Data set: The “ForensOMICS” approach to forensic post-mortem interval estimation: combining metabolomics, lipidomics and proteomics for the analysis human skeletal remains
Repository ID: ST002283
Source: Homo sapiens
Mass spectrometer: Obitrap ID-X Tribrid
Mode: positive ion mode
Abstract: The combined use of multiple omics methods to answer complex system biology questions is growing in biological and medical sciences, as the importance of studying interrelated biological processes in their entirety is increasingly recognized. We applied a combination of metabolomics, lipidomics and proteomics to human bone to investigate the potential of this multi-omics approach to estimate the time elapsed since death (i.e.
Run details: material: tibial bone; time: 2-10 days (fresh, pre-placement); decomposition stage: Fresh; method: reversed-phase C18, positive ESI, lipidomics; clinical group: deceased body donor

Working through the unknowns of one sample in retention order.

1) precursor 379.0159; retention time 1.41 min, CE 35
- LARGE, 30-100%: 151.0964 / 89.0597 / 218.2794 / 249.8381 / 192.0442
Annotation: Likely inorganic or metal-containing ion. A better scan would help confirm this. Confidence 0.78.

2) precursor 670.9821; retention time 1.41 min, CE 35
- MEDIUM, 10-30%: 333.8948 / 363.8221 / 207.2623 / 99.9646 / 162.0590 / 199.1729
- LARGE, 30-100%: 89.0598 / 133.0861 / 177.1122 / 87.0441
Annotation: Low-mass fragments fit 89.0598 C4H9O2+, 87.0441 C4H7O2+. Often a marker: 89.0598 (polyethylene glycol unit); isomers are possible.

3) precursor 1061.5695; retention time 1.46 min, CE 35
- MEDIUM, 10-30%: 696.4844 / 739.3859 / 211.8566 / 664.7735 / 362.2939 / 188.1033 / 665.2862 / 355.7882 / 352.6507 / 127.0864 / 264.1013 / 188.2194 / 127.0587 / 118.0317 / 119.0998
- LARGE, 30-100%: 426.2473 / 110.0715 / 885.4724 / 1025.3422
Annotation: Low-mass fragments fit 127.0864 C6H11N2O+, 110.0715 C5H8N3+. Often a marker: 110.0715 (histidine immonium); isomers are possible. The spectrum may be mixed.

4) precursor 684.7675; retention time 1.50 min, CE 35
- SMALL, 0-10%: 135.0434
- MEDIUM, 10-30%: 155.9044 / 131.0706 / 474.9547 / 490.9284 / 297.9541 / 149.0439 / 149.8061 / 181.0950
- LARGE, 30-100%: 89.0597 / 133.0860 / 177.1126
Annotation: Low-mass fragments fit 131.0706 C6H11O3+, 89.0597 C4H9O2+. Often a marker: 89.0597 (polyethylene glycol unit); isomers are possible. The spectrum may be mixed.

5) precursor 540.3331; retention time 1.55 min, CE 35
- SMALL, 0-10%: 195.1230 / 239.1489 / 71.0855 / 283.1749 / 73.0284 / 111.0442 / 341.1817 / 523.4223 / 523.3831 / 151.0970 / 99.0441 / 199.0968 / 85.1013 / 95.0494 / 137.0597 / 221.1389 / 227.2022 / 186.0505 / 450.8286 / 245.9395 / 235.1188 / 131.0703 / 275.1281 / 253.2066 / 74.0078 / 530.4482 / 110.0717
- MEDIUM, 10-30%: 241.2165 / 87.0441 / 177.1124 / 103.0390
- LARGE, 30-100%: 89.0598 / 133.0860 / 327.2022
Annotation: Low-mass fragments fit 111.0442 C6H7O2+, 103.0390 C4H7O3+, 99.0441 C5H7O2+, 89.0598 C4H9O2+, 87.0441 C4H7O2+, 73.0284 C3H5O2+, 71.0855 C5H11+. Often a marker: 89.0598 (polyethylene glycol unit); isomers are possible. The spectrum may be mixed.

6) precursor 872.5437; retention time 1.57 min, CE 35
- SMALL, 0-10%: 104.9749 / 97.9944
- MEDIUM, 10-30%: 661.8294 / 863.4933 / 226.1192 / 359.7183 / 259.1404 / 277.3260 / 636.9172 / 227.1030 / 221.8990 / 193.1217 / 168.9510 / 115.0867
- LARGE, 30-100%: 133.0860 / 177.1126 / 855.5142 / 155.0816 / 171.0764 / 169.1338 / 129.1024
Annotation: Precursor loses NH3 to 855.5142. Low-mass fragments fit 171.0764 C7H11N2O3+, 169.1338 C9H17N2O+, 155.0816 C7H11N2O2+, 129.1024 C6H13N2O+, 115.0867 C5H11N2O+.

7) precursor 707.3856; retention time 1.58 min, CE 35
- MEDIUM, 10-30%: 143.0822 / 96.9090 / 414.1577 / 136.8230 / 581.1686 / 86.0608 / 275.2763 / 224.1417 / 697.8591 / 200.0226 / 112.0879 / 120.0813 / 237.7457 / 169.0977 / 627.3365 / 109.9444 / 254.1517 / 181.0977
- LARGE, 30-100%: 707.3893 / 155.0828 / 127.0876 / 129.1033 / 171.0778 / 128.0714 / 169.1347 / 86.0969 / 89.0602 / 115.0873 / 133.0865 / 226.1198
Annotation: Low-mass fragments fit 169.0977 C8H13N2O2+, 143.0822 C6H11N2O2+, 120.0813 C8H10N+, 115.0873 C5H11N2O+, 89.0602 C4H9O2+, 86.0969 C5H12N+. Often a marker: 120.0813 (phenylalanine immonium), 89.0602 (polyethylene glycol unit), 86.0969 (leucine or isoleucine immonium); isomers are possible. The spectrum may be mixed.

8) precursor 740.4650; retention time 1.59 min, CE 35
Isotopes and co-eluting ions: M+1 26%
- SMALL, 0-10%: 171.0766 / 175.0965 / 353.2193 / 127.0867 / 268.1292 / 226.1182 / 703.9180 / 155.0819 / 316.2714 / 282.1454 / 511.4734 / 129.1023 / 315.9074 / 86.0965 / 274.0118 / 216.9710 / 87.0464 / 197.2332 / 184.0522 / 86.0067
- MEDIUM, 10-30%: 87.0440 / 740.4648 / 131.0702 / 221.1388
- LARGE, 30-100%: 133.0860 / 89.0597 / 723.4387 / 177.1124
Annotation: Tentatively HO-PEG16-OH, OCCOCCOCCOCCOCCOCCOCCOCCOCCOCCOCCOCCOCCOCCOCCOCCO (C32H66O17, [M+NH4]+). Likely class: Organooxygen compounds. Confidence 0.66.
Peaks: m/z 87.0440 C4H7O2+; m/z 89.0597 C4H9O2+; m/z 131.0702 C6H11O3+; m/z 175.0965 C8H15O4+; m/z 177.1124 C8H17O4+; m/z 221.1388 C10H21O5+; m/z 723.4387 C32H67O17+ loss of NH3; m/z 740.4648 C32H70NO17+ precursor
Ranked candidates for C32H66O17 [M+NH4]+: HO-PEG16-OH, OCCOCCOCCOCCOCCOCCOCCOCCOCCOCCOCCOCCOCCOCCOCCOCCO, p=0.66; not listed, p=0.34

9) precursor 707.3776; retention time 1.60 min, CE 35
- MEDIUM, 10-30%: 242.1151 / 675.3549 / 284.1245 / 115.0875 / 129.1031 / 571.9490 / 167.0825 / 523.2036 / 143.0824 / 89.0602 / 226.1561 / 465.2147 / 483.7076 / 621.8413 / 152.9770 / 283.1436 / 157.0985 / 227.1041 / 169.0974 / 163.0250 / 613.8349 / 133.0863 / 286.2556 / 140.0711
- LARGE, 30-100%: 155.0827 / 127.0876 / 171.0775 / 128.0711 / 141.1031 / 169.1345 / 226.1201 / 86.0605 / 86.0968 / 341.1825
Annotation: Low-mass fragments fit 169.0974 C8H13N2O2+, 140.0711 C7H10NO2+, 128.0711 C6H10NO2+, 89.0602 C4H9O2+, 86.0968 C5H12N+, 86.0605 C4H8NO+. Often a marker: 89.0602 (polyethylene glycol unit), 86.0968 (leucine or isoleucine immonium); isomers are possible.

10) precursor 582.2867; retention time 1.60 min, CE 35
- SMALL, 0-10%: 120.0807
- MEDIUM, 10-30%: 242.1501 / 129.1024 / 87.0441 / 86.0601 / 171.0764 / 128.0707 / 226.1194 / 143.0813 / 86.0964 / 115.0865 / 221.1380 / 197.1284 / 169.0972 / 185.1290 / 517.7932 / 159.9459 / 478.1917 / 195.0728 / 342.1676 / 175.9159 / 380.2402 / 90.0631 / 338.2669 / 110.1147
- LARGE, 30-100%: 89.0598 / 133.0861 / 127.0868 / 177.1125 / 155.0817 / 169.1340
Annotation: Low-mass fragments fit 171.0764 C7H11N2O3+, 169.1340 C9H17N2O+, 169.0972 C8H13N2O2+, 155.0817 C7H11N2O2+, 143.0813 C6H11N2O2+, 129.1024 C6H13N2O+, 128.0707 C6H10NO2+, 127.0868 C6H11N2O+, 120.0807 C8H10N+, 115.0865 C5H11N2O+, 89.0598 C4H9O2+, 87.0441 C4H7O2+, 86.0964 C5H12N+, 86.0601 C4H8NO+. Often a marker: 89.0598 (polyethylene glycol unit), 86.0964 (leucine or isoleucine immonium); isomers are possible.

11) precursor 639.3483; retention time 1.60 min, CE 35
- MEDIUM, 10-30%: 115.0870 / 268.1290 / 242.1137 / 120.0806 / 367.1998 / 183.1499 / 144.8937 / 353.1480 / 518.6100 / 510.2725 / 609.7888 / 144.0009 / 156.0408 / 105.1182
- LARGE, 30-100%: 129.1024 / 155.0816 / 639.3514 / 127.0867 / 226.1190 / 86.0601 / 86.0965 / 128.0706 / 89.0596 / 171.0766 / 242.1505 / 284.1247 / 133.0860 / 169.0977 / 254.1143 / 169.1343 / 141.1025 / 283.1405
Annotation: Low-mass fragments fit 171.0766 C7H11N2O3+, 169.1343 C9H17N2O+, 169.0977 C8H13N2O2+, 155.0816 C7H11N2O2+, 141.1025 C7H13N2O+, 129.1024 C6H13N2O+, 128.0706 C6H10NO2+, 127.0867 C6H11N2O+, 120.0806 C8H10N+, 115.0870 C5H11N2O+, 89.0596 C4H9O2+, 86.0965 C5H12N+, 86.0601 C4H8NO+. Often a marker: 120.0806 (phenylalanine immonium), 89.0596 (polyethylene glycol unit), 86.0965 (leucine or isoleucine immonium); isomers are possible. The spectrum may be mixed.

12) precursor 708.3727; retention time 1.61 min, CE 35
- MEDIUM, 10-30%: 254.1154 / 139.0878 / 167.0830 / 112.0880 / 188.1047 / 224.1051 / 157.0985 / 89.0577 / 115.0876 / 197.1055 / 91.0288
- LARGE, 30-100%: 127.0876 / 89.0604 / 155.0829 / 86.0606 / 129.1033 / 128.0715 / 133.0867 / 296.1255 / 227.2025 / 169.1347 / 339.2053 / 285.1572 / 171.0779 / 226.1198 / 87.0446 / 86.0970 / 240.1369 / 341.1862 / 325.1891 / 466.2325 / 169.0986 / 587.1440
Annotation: Low-mass fragments fit 91.0288 C5H3N2+, 87.0446 C4H7O2+, 86.0970 C5H12N+, 86.0606 C4H8NO+. Often a marker: 86.0970 (leucine or isoleucine immonium); isomers are possible. The spectrum may be mixed.

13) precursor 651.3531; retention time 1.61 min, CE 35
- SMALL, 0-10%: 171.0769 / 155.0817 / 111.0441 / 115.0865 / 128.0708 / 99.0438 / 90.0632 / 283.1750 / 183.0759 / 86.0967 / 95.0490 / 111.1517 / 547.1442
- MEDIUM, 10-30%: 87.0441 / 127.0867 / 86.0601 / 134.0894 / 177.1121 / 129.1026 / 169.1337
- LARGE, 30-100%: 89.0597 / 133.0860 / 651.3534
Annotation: Low-mass fragments fit 171.0769 C7H11N2O3+, 169.1337 C9H17N2O+, 155.0817 C7H11N2O2+, 129.1026 C6H13N2O+, 128.0708 C6H10NO2+, 127.0867 C6H11N2O+, 115.0865 C5H11N2O+, 111.0441 C6H7O2+, 95.0490 C6H7O+, 89.0597 C4H9O2+, 87.0441 C4H7O2+, 86.0967 C5H12N+, 86.0601 C4H8NO+. Often a marker: 89.0597 (polyethylene glycol unit); isomers are possible.

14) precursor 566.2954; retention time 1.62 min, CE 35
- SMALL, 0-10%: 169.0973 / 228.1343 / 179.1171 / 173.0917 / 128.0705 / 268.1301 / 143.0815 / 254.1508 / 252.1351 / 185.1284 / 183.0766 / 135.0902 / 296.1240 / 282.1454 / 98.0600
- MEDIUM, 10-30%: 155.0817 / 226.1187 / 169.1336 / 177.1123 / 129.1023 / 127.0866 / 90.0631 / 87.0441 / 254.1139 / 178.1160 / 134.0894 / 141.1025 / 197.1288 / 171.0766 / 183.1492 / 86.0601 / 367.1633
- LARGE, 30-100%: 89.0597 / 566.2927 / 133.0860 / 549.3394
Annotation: Best ion formula, uncertain: C25H40N7O8+. Another ion of the same compound would help confirm this. Confidence 0.73. The spectrum may be mixed.
Peaks: m/z 86.0601 C4H8NO+; m/z 87.0441 C4H7O2+; m/z 89.0597 C4H9O2+; m/z 98.0600 C5H8NO+; m/z 127.0866 C6H11N2O+; m/z 128.0705 C6H10NO2+; m/z 129.1023 C6H13N2O+; m/z 141.1025 C7H13N2O+; m/z 143.0815 C6H11N2O2+; m/z 155.0817 C7H11N2O2+; m/z 169.0973 C8H13N2O2+; m/z 169.1336 C9H17N2O+; m/z 171.0766 C7H11N2O3+; m/z 173.0917 C7H13N2O3+; m/z 177.1123 C8H17O4+; m/z 183.0766 C8H11N2O3+; m/z 183.1492 C10H19N2O+; m/z 185.1284 C9H17N2O2+; m/z 197.1288 C10H17N2O2+; m/z 226.1187 C10H16N3O3+; m/z 228.1343 C10H18N3O3+; m/z 252.1351 C12H18N3O3+; m/z 254.1139 C11H16N3O4+; m/z 254.1508 C12H20N3O3+; m/z 296.1240 C13H18N3O5+; m/z 367.1633 C18H25NO7+•; m/z 566.2927 C25H40N7O8+ precursor

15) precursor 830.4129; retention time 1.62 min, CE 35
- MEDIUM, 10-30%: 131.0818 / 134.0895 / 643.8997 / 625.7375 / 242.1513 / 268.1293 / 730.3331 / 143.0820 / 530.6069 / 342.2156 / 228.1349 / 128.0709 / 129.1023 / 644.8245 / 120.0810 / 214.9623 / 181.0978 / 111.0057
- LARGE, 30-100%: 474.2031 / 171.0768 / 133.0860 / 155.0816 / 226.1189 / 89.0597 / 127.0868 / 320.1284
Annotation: Low-mass fragments fit 171.0768 C7H11N2O3+, 155.0816 C7H11N2O2+, 143.0820 C6H11N2O2+, 131.0818 C5H11N2O2+, 129.1023 C6H13N2O+, 128.0709 C6H10NO2+, 127.0868 C6H11N2O+, 120.0810 C8H10N+, 89.0597 C4H9O2+. Often a marker: 120.0810 (phenylalanine immonium), 89.0597 (polyethylene glycol unit); isomers are possible.

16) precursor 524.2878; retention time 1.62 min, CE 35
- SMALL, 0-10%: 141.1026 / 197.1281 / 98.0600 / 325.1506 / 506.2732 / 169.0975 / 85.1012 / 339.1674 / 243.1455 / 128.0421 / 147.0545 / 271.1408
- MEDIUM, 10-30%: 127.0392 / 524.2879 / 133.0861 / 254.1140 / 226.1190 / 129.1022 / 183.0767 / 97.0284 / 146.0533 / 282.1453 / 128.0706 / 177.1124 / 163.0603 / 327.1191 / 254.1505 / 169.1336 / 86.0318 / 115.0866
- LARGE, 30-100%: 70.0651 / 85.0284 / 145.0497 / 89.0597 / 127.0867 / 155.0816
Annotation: Best ion formula, uncertain: C27H42NO9+. The call may need more than this one scan. Confidence 0.59.
Peaks: m/z 85.0284 C4H5O2+; m/z 85.1012 C6H13+; m/z 89.0597 C4H9O2+; m/z 97.0284 C5H5O2+; m/z 127.0392 C6H7O3+; m/z 145.0497 C6H9O4+; m/z 163.0603 C6H11O5+; m/z 177.1124 C8H17O4+; m/z 254.1505 C14H22O4+•; m/z 282.1453 C15H22O5+•; m/z 325.1506 C13H25O9+; m/z 506.2732 C27H40NO8+ loss of H2O; m/z 524.2879 C27H42NO9+ precursor
